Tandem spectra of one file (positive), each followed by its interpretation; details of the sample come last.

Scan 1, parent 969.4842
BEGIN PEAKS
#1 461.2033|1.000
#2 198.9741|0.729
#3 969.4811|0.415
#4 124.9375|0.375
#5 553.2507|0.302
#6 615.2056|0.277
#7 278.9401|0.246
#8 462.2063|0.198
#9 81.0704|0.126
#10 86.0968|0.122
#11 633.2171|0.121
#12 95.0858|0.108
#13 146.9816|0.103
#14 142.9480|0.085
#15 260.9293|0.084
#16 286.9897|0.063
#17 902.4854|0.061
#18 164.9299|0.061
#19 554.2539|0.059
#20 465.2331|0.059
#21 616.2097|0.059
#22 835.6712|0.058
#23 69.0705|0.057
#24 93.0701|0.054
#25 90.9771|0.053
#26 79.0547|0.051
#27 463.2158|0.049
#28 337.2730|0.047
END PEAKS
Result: Small ions: 95.0858 C7H11+, 93.0701 C7H9+, 86.0968 C5H12N+, 81.0704 C6H9+, 79.0547 C6H7+, 69.0705 C5H9+. It comes off at 5.6 min.

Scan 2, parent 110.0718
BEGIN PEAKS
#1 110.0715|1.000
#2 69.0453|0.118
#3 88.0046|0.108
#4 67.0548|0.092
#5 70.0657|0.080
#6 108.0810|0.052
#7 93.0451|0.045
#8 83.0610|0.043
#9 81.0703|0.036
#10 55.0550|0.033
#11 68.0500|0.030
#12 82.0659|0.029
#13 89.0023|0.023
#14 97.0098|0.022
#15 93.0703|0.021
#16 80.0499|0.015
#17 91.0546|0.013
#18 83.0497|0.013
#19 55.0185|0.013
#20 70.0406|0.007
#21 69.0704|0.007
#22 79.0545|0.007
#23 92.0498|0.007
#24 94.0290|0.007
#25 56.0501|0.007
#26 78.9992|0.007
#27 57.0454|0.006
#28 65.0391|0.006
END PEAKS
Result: Composition C5H8N3+; not identified further. It comes off at 5.6 min.

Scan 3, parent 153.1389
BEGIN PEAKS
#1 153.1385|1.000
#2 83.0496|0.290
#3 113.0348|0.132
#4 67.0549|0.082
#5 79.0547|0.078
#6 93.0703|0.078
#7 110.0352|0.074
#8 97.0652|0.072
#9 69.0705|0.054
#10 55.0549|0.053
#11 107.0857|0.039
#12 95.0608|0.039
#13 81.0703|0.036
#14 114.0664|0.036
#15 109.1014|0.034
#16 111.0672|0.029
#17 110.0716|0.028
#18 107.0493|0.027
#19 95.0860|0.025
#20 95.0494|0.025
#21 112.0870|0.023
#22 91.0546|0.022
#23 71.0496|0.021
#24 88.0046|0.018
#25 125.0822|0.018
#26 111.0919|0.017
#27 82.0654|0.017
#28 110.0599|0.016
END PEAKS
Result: Tentative composition C9H17N2+. It comes off at 5.6 min.

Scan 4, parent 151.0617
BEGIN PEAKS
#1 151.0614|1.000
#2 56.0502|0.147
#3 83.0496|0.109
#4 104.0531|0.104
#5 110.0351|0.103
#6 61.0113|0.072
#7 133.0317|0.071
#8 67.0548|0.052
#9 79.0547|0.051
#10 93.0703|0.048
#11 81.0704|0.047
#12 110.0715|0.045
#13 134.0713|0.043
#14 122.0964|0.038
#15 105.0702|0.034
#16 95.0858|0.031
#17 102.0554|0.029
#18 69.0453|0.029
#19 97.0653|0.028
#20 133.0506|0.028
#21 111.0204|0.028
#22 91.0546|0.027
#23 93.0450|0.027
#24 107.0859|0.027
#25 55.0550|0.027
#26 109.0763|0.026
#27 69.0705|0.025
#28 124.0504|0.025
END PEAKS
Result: Composition C6H7N4O+; not identified further. It comes off at 5.6 min.

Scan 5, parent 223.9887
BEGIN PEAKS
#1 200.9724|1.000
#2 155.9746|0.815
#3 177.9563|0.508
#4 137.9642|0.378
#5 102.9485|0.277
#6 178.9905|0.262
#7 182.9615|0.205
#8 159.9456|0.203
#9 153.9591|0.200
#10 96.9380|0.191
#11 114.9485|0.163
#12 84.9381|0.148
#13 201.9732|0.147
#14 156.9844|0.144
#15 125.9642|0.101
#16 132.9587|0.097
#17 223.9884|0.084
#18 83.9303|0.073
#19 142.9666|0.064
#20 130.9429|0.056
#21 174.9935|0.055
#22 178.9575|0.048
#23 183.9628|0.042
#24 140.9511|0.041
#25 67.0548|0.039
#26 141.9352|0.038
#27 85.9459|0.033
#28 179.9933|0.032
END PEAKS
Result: Reads as inorganic or metal-containing ion. Estimated probability 0.80. It comes off at 5.6 min.

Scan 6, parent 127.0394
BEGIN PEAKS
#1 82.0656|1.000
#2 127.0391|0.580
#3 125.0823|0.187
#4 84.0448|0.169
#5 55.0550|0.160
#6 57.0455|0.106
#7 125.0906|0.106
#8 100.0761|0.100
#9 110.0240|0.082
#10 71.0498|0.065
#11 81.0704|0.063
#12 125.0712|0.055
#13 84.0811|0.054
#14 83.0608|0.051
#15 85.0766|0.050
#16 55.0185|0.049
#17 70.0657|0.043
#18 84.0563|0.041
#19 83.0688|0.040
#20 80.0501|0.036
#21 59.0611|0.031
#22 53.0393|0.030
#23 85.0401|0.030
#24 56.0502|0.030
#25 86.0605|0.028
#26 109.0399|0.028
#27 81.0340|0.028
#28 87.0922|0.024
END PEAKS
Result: Tentative composition C6H7O3+. This scan alone may not settle the call. Some main peaks are unassigned, so the spectrum may be mixed. It comes off at 5.6 min.

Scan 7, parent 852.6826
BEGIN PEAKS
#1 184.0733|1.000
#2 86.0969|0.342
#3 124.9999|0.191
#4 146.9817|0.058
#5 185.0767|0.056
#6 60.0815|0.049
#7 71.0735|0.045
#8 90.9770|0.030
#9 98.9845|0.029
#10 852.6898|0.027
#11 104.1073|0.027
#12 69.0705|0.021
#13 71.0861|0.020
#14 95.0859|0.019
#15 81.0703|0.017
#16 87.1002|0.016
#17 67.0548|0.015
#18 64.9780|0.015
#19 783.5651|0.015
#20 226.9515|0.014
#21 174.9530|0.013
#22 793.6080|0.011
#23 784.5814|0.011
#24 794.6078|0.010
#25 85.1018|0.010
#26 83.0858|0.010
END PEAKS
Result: A weak lead: PC O-42:4, C50H94NO7P, [M+H]+. Estimated probability 0.68. It comes off at 5.6 min.
Peak formulas, by exact mass: m/z 60.0815 C3H10N+; m/z 86.0969 C5H12N+; m/z 124.9999 C2H6O4P+; m/z 184.0733 C5H15NO4P+; m/z 852.6898 precursor

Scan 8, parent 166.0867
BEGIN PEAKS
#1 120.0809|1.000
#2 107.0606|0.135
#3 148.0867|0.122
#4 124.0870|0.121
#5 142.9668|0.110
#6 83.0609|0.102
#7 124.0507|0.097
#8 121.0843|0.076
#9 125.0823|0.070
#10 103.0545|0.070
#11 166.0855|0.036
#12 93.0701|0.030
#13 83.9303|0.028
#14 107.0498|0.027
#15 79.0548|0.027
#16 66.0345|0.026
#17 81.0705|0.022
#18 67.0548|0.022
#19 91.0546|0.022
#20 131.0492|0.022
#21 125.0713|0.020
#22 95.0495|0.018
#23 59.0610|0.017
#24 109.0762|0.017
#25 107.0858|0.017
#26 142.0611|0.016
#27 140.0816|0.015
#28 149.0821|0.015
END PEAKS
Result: [M+H]+ of C9H11NO2, probably Phenylalanine, NC(Cc1ccccc1)C(=O)O. Class: Carboxylic acids and derivatives. Estimated probability 0.87. It comes off at 5.7 min.
Peak formulas, by exact mass: m/z 103.0545 C8H7+; m/z 120.0809 C8H10N+ phenylalanine immonium; m/z 166.0855 precursor
Chance of each structure for C9H11NO2 [M+H]+: Phenylalanine, NC(Cc1ccccc1)C(=O)O: 87%; other: 13%

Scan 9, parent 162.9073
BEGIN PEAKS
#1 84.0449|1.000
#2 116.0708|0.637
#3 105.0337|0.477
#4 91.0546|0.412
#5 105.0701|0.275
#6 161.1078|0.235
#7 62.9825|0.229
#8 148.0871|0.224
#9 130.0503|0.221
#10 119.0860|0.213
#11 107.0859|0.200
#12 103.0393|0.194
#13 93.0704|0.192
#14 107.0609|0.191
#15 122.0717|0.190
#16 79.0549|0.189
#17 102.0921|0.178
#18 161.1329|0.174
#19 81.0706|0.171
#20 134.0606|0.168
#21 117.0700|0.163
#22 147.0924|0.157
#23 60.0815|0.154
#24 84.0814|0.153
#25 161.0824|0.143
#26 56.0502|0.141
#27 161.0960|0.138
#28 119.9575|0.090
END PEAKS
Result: No confident match or formula. It comes off at 5.7 min.

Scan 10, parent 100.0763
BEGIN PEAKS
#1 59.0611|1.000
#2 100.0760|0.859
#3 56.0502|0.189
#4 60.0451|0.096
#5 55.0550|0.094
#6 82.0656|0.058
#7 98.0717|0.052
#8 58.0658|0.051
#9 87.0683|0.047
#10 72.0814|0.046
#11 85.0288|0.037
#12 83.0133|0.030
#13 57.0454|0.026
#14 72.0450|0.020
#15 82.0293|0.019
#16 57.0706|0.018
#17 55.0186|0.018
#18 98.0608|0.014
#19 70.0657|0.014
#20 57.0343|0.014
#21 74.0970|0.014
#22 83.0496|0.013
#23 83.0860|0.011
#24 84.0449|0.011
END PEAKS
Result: Composition C5H10NO+; not identified further. It comes off at 5.7 min.

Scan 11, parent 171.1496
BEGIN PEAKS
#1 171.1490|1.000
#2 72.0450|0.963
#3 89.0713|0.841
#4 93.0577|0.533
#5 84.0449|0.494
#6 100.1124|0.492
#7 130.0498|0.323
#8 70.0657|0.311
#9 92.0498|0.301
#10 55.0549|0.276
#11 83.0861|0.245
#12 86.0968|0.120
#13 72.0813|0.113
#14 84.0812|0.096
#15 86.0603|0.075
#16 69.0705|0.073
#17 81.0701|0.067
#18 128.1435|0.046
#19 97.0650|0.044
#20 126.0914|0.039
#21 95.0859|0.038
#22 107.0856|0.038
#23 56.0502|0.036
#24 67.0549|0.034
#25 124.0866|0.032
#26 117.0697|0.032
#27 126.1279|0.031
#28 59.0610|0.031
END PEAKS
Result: Likely formula C9H18N2O ([M+H]+, ion C9H19N2O+). Estimated probability 0.86. It comes off at 5.7 min.
Peak formulas, by exact mass: m/z 55.0549 C4H7+; m/z 69.0705 C5H9+; m/z 70.0657 C4H8N+; m/z 72.0450 C3H6NO+; m/z 72.0813 C4H10N+; m/z 81.0701 C6H9+; m/z 83.0861 C6H11+; m/z 84.0449 C4H6NO+; m/z 84.0812 C5H10N+; m/z 86.0603 C4H8NO+; m/z 86.0968 C5H12N+; m/z 89.0713 C3H9N2O+; m/z 92.0498 C6H6N+; m/z 93.0577 C6H7N+•; m/z 97.0650 C6H9O+; m/z 100.1124 C6H14N+; m/z 126.0914 C7H12NO+; m/z 128.1435 C8H18N+; m/z 171.1490 precursor
Chance of each structure for C9H18N2O [M+H]+: 3-Cyclohexyl-1,1-dimethylurea, CN(C)C(=O)NC1CCCCC1: 31%; other: 69%

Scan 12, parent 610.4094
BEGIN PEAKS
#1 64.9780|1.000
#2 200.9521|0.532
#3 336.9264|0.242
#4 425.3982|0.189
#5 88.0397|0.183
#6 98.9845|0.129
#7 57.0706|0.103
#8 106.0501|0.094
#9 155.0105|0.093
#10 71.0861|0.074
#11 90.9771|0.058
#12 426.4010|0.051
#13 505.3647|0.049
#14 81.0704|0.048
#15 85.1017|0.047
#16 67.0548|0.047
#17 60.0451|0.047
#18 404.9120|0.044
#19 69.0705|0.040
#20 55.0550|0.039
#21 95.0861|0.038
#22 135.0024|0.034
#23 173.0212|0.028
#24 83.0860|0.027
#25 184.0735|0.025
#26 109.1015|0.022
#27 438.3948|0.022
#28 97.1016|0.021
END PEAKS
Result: Probably LPS 24:0, C30H60NO9P, as [M+H]+. Estimated probability 0.74. It comes off at 5.7 min.
Peak formulas, by exact mass: m/z 57.0706 C4H9+; m/z 60.0451 C2H6NO+; m/z 67.0548 C5H7+; m/z 69.0705 C5H9+; m/z 71.0861 C5H11+; m/z 81.0704 C6H9+; m/z 85.1017 C6H13+; m/z 88.0397 C3H6NO2+; m/z 98.9845 H4O4P+; m/z 106.0501 C3H8NO3+; m/z 155.0105 C3H8O5P+; m/z 425.3982 C27H53O3+; m/z 505.3647 C27H54O6P+

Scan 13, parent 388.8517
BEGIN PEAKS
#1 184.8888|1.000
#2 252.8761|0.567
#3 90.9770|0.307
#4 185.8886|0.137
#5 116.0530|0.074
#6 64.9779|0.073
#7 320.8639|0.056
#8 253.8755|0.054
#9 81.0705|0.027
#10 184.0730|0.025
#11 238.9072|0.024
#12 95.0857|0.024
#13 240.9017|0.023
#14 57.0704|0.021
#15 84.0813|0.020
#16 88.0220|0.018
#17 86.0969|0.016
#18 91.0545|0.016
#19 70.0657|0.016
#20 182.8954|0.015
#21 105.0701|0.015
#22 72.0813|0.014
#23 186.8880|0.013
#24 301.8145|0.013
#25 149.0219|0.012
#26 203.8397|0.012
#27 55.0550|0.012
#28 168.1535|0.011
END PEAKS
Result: Reads as inorganic or metal-containing ion. Estimated probability 0.80. It comes off at 5.7 min.

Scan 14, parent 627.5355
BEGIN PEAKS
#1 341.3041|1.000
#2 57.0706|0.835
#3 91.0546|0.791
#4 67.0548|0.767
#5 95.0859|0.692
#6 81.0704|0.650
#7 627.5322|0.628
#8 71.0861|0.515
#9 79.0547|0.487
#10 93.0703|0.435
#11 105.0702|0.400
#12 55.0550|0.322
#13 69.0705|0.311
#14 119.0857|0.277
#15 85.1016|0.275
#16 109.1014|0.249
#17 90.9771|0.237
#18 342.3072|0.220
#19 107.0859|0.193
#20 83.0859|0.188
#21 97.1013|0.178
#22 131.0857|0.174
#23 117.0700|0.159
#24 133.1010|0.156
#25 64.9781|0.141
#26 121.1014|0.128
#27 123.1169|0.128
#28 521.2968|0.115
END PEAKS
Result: Small ions: 133.1010 C10H13+, 131.0857 C10H11+, 123.1169 C9H15+, 121.1014 C9H13+, 119.0857 C9H11+, 117.0700 C9H9+, 109.1014 C8H13+, 107.0859 C8H11+, 105.0702 C8H9+, 97.1013 C7H13+, 95.0859 C7H11+, 93.0703 C7H9+, 91.0546 C7H7+, 85.1016 C6H13+, 83.0859 C6H11+, 81.0704 C6H9+, 79.0547 C6H7+, 71.0861 C5H11+, 69.0705 C5H9+, 67.0548 C5H7+, 57.0706 C4H9+, 55.0550 C4H7+. It comes off at 5.7 min.

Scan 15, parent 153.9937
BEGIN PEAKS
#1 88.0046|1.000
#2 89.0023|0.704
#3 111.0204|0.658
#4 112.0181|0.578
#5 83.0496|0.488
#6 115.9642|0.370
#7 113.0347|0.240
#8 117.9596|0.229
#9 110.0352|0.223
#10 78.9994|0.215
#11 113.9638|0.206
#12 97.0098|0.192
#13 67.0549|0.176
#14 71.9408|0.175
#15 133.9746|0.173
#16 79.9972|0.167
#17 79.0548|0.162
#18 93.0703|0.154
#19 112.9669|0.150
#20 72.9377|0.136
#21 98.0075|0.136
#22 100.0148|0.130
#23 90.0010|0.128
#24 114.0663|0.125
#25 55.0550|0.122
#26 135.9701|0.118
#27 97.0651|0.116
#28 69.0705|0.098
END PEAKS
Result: Unassigned. It comes off at 5.7 min.

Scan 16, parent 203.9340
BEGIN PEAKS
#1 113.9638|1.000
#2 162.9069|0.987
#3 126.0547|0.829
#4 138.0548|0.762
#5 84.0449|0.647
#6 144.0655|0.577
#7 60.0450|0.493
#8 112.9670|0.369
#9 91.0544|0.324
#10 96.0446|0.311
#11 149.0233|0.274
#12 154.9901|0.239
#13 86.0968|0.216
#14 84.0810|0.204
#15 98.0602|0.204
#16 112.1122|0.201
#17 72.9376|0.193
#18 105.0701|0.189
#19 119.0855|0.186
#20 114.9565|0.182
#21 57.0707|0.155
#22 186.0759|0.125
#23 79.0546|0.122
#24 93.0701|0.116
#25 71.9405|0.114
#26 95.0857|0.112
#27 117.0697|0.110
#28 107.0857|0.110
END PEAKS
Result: No annotation. It comes off at 5.7 min.

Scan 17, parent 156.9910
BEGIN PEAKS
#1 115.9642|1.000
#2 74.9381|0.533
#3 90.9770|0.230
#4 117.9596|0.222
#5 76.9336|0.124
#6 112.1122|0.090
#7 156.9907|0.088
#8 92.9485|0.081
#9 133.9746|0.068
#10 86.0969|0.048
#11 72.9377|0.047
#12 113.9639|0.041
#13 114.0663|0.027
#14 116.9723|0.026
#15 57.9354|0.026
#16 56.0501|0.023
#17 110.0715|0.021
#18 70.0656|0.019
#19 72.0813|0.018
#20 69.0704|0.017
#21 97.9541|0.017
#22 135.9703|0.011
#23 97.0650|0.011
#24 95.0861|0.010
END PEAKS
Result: Reads as inorganic or metal-containing ion. Estimated probability 0.80. It comes off at 5.7 min.

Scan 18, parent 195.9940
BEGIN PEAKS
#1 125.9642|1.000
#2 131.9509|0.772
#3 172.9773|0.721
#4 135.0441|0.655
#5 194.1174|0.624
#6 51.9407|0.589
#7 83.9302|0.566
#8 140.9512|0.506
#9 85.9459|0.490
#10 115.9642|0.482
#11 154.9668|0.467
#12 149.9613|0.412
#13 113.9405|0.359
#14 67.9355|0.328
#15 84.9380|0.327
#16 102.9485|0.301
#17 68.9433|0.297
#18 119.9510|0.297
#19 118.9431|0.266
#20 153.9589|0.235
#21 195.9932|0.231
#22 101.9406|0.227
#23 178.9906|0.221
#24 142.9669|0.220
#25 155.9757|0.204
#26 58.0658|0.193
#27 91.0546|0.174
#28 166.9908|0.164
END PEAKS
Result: Reads as inorganic or metal-containing ion. Estimated probability 0.80. It comes off at 5.7 min.

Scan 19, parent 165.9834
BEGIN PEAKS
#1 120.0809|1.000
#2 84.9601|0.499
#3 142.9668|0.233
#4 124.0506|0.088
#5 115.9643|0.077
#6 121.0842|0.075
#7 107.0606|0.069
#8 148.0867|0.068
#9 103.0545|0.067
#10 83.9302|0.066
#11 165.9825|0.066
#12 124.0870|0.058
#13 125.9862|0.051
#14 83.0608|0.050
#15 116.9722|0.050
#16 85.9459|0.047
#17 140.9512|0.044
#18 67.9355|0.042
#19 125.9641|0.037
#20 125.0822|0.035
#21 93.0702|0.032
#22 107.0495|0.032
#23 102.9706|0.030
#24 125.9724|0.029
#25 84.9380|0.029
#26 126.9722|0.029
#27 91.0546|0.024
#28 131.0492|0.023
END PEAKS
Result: Not annotated. It comes off at 5.7 min.

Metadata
Organism or sample type: Mus musculus
MS platform: Q Exactive Plus
Sample metadata: treatment: carnitine; time: 10 days of treatment; material: large intestine tissue; intestine segment position: C; health: acute Chagas disease (T. cruzi infected)
Data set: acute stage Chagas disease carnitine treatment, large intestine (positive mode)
